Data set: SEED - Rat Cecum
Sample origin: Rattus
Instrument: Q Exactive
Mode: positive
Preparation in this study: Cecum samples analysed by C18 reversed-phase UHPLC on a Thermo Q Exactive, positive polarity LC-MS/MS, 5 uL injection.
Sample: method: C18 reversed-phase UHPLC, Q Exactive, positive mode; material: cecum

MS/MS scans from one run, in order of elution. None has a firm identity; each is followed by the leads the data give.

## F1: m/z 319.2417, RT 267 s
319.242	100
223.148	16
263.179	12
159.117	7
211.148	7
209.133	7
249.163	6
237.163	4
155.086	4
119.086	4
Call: Best ion formula, uncertain: C24H31+.
Assigned peaks: 119.086: C9H11+; 155.086: C12H11+; 159.117: C12H15+; 209.133: C16H17+; 211.148: C16H19+; 223.148: C17H19+; 237.163: C18H21+; 249.163: C19H21+; 263.179: C20H23+; 319.242: C24H31+ (precursor)

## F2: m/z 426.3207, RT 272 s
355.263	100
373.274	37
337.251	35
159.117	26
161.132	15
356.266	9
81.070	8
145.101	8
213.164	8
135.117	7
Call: Likely Muricholic acid, CC(CCC(=O)O)C1CCC2C3C(O)C(O)C4CC(O)CCC4(C)C3CCC12C (C24H40O5, [M+NH4]+).
Candidates for C24H40O5 [M+NH4]+, with the chance of each: 0.72 Muricholic acid, CC(CCC(=O)O)C1CCC2C3C(O)C(O)C4CC(O)CCC4(C)C3CCC12C; 0.05 CC(CCC(=O)O)C1CCC2C3C(O)CC4CC(O)CCC4(C)C3C(O)CC12C; 0.23 not listed
Assigned peaks: 81.070: C6H9+; 135.117: C10H15+; 145.101: C11H13+; 159.117: C12H15+; 161.132: C12H17+; 213.164: C16H21+; 355.263: C24H35O2+; 373.274: C24H37O3+

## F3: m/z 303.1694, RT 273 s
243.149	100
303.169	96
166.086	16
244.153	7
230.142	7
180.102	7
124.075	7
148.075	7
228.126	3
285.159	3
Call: [M+H]+ of C17H22N2O3; a weak lead is CCC1=C(C)C(=O)NC1=Cc1[nH]c(C)c(CCC(=O)O)c1C or something close to it.
Candidates for C17H22N2O3 [M+H]+, with the chance of each: 0.29 CCC1=C(C)C(=O)NC1=Cc1[nH]c(C)c(CCC(=O)O)c1C; 0.05 CCC1=C(CC)C(=Cc2[nH]cc(CCC(=O)O)c2C)NC1=O; 0.04 CCC1=C(C)C(=O)NC1=Cc1cc(C)c(CCCC(=O)O)[nH]1; 0.62 not listed
Assigned peaks: 124.075: C7H10NO+; 148.075: C9H10NO+; 166.086: C9H12NO2+; 180.102: C10H14NO2+; 243.149: C15H19N2O+; 303.169: C17H23N2O3+ (precursor)

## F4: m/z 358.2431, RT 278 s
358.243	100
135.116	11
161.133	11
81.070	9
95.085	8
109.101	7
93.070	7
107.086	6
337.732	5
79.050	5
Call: Best ion formula, uncertain: C21H34NaO3+. The selected precursor is its M+1 isotope peak.

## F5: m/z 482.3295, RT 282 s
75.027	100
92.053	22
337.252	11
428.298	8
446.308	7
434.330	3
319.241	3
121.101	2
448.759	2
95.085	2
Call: [M+H]+ of C27H47NO4S; best candidate, uncertain: CSCCNC(=O)CCC(C)C1CCC2C3C(O)C(O)C4CC(O)CCC4(C)C3CCC12C.
Candidates for C27H47NO4S [M+H]+, with the chance of each: 0.56 CSCCNC(=O)CCC(C)C1CCC2C3C(O)C(O)C4CC(O)CCC4(C)C3CCC12C; 0.17 CSCCNC(=O)CCC(C)C1CCC2C3C(O)CC4CC(O)CCC4(C)C3CC(O)C12C; 0.27 not listed
Assigned peaks: 75.027: C3H7S+; 92.053: C3H10NS+; 337.252: C24H33O+; 428.298: C27H42NOS+; 446.308: C27H44NO2S+

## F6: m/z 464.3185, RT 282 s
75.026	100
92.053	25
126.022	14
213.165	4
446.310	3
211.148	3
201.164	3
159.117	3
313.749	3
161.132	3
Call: Best ion formula, uncertain: C27H46NO3S+.
Candidates, with the chance of each: 0.11 CSCCNC(=O)CCC(C)C1CCC2C3C(O)CC4CC(=O)CCC4(C)C3CCC12C as [M+H]+ (in silico); 0.04 CSCCNC(=O)CCC(C)C1CCC2C3C(O)C(O)C4CC(O)CCC4(C)C3CCC12C as [M+H-H2O]+; 0.85 not listed
Assigned peaks: 75.026: C3H7S+; 92.053: C3H10NS+; 126.022: C2H8NO3S+; 213.165: C16H21+

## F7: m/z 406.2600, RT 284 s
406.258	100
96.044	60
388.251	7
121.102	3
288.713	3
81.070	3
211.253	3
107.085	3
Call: Best ion formula, uncertain: C23H36NO5+. This scan alone may not settle the call.
Assigned peaks: 81.070: C6H9+; 96.044: C5H6NO+; 107.085: C8H11+; 121.102: C9H13+; 406.258: C23H36NO5+ (precursor)

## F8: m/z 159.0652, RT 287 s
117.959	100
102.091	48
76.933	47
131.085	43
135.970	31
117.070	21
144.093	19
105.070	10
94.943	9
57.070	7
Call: Likely inorganic or metal-containing ion. This scan alone may not settle the call.

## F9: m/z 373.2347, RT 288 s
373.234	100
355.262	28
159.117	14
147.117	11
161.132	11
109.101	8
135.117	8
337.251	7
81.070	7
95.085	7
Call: Best ion formula, uncertain: C21H34NaO4+.
Candidates for C21H34O4 [M+Na]+, with the chance of each: 0.38 Tetrahydrocorticosterone, CC12CC(O)C3C(CCC4CC(O)CCC43C)C1CCC2C(=O)CO; 0.62 not listed
Assigned peaks: 81.070: C6H9+; 95.085: C7H11+; 109.101: C8H13+; 135.117: C10H15+; 147.117: C11H15+; 159.117: C12H15+; 161.132: C12H17+; 373.234: C21H34NaO4+ (precursor)

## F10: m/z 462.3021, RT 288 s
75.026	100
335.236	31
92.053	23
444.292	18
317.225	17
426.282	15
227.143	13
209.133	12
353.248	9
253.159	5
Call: [M+H-H2O]+ of C27H45NO4S; best candidate, uncertain: CSCCNC(=O)CCC(C)C1CCC2C3C(=O)CC4CC(O)CCC4(C)C3CC(O)C12C.
Candidates for C27H45NO4S [M+H-H2O]+, with the chance of each: 0.58 CSCCNC(=O)CCC(C)C1CCC2C3C(=O)CC4CC(O)CCC4(C)C3CC(O)C12C; 0.42 not listed
Assigned peaks: 75.026: C3H7S+; 92.053: C3H10NS+; 209.133: C16H17+; 227.143: C16H19O+; 253.159: C18H21O+; 317.225: C24H29+; 335.236: C24H31O+; 353.248: C24H33O2+; 426.282: C27H40NOS+; 444.292: C27H42NO2S+

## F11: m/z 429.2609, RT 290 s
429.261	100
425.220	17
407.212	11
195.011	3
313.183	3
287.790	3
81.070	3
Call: Best ion formula, uncertain: C24H38NaO5+. This scan alone may not settle the call.

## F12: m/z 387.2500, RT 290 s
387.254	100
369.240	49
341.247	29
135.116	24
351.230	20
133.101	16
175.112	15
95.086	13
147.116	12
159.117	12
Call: Neutral losses: H2O to 369.240, 2 H2O to 351.230. Fragments with one fitting formula: 159.117 C12H15+, 147.116 C11H15+, 135.116 C10H15+, 133.101 C10H13+, 95.086 C7H11+.

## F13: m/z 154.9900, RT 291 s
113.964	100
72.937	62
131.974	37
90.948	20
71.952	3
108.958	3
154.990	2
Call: Likely inorganic or metal-containing ion.

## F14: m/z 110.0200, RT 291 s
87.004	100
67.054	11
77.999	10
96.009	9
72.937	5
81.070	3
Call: Reads as magnesium adduct ion (MgC2H4N3O+). This scan alone may not settle the call.

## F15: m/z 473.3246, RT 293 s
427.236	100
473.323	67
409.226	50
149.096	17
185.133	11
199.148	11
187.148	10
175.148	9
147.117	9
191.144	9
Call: Ion formula C29H45O5+; adduct and structure open. This scan alone may not settle the call. Much of the strong signal is not assigned to this ion.
